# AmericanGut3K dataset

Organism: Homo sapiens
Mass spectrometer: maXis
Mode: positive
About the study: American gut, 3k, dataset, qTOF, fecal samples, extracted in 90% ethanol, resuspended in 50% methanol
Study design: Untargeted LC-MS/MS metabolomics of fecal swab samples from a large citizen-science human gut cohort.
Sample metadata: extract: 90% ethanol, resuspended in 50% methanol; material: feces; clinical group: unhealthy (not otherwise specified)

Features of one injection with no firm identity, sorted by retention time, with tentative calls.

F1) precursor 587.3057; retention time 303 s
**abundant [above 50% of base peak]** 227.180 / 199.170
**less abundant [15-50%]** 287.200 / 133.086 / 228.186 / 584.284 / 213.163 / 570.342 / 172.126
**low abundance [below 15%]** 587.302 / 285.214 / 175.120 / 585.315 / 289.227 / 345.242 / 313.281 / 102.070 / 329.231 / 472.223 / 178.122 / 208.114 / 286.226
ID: Formula: undetermined. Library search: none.

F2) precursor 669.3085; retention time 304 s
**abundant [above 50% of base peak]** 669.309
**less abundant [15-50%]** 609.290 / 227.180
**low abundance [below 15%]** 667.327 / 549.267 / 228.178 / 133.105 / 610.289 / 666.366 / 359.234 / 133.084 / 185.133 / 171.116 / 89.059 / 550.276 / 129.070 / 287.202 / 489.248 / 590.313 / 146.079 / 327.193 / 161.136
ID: Ion formula probably C31H50NaO14+.
Peak assignments: 89.059 = C4H9O2+; 129.070 = C10H9+; 171.116 = C13H15+; 185.133 = C14H17+; 227.180 = C17H23+; 287.202 = C19H27O2+; 489.248 = C25H38NaO8+ (loss of C6H12O6); 669.309 = C31H50NaO14+ (precursor)

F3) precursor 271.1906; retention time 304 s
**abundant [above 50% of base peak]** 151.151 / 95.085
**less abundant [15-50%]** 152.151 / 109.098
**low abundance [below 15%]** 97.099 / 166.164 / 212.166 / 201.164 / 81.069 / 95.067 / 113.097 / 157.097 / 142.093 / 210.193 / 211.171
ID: Ion formula probably C15H27O4+. This spectrum alone may not be enough to confirm it. Some main peaks are unassigned, so the spectrum may be mixed.
